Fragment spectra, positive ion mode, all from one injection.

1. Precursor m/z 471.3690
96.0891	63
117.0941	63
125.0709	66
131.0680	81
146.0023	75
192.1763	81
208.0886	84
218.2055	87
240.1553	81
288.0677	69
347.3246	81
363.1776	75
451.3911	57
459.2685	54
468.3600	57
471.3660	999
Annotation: Best ion formula, uncertain: C27H51O6+. This scan alone may not settle the call. Retention 7.5 min.

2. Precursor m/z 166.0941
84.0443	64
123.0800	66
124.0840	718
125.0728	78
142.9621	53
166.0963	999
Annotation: Precursor loses C2H2O to 124.0840. Fragments with one fitting formula: 84.0443 C4H6NO+. No formula scored well. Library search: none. Retention 7.8 min.

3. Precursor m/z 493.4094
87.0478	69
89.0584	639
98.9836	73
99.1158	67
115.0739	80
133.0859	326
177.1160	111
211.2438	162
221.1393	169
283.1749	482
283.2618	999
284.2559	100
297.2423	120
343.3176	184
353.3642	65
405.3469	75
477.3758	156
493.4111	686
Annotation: Ion formula C27H57O7+; adduct and structure open. This scan alone may not settle the call. Retention 7.6 min.

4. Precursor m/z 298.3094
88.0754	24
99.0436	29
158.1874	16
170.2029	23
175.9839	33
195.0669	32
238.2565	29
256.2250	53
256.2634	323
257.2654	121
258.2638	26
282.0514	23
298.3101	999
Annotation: [M+H]+ of C19H39NO; a weak lead is N-ethylheptadecanamide, CCCCCCCCCCCCCCCCC(=O)NCC or something close to it. Likely class: Fatty Acyls. This scan alone may not settle the call. Retention 8.0 min.
Peak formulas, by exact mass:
88.0754 C4H10NO+
256.2634 C16H34NO+ (C3H6 lost)
298.3101 precursor

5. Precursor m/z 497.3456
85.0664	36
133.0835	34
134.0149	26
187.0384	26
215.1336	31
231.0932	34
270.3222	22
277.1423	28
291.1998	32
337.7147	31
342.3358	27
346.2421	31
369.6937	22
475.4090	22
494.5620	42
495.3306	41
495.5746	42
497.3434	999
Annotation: Best ion formula, uncertain: C28H49O7+. This scan alone may not settle the call. Retention 8.0 min.

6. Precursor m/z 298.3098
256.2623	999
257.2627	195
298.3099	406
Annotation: C19H40NO+; most likely C19H39NO as [M+H]+. No structure assigned. This scan alone may not settle the call. Retention 7.9 min.
Peak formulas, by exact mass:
256.2623 C16H34NO+ (C3H6 lost)
298.3099 precursor

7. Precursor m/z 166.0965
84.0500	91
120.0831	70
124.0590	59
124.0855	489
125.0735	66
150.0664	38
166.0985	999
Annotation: Best ion formula, uncertain: C8H12N3O+. This scan alone may not settle the call. Retention 7.9 min.

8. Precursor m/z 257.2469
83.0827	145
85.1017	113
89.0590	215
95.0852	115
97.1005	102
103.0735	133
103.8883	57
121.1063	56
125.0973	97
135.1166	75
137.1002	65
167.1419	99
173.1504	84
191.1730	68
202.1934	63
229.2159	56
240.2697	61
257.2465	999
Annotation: [M+H]+ of C16H32O2; a weak lead is Ethyl myristate, CCCCCCCCCCCCCC(=O)OCC or something close to it. Retention 7.6 min.

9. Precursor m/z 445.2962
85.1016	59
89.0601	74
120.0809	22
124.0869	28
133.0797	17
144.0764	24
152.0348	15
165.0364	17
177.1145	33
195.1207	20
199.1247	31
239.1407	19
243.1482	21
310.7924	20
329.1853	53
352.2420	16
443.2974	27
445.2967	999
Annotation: Fragments with one fitting formula: 120.0809 C8H10N+, 89.0601 C4H9O2+, 85.1016 C6H13+. No formula scored well. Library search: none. Retention 7.4 min.

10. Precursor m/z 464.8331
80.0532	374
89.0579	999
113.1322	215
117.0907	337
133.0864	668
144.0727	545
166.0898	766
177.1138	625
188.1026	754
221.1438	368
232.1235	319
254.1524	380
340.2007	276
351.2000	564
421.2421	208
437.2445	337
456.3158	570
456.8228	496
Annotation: Fragments with one fitting formula: 133.0864 C6H13O3+, 113.1322 C8H17+. No formula scored well. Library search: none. Retention 7.4 min.

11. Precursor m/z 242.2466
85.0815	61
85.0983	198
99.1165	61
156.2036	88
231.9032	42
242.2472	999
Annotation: Ion formula C15H32NO+; adduct and structure open. This scan alone may not settle the call. Retention 7.6 min.

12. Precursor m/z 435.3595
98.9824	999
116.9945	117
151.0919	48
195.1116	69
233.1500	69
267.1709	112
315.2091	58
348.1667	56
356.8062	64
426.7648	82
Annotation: Ion formula C24H52O4P+; adduct and structure open. This scan alone may not settle the call. Some main peaks are unassigned, so the spectrum may be mixed. Retention 7.9 min.

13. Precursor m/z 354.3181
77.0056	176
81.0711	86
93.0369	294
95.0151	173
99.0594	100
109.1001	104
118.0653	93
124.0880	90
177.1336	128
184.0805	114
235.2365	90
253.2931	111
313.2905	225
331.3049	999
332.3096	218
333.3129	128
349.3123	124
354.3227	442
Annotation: Fragments with one fitting formula: 118.0653 C8H8N+, 109.1001 C8H13+. No formula scored well. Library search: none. Retention 7.5 min.

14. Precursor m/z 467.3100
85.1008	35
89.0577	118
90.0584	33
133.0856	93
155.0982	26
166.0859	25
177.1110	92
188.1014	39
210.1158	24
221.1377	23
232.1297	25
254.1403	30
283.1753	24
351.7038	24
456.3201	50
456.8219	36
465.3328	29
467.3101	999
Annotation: Fragments with one fitting formula: 85.1008 C6H13+. No formula scored well. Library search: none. Retention 7.4 min.

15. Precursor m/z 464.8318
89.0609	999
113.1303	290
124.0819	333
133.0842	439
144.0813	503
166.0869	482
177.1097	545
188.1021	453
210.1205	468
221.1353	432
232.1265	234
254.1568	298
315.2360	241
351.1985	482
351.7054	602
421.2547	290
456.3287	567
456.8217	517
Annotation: Fragments with one fitting formula: 166.0869 C9H12NO2+, 144.0813 C10H10N+. No formula scored well. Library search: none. Retention 7.4 min.

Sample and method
Organism: Homo sapiens
Acquired on: maXis impact HD
Method: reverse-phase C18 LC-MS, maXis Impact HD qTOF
Extract: 90% ethanol-water
Material: stool (fecal swab)
Study: American Gut Phase 1 - Metabolomics
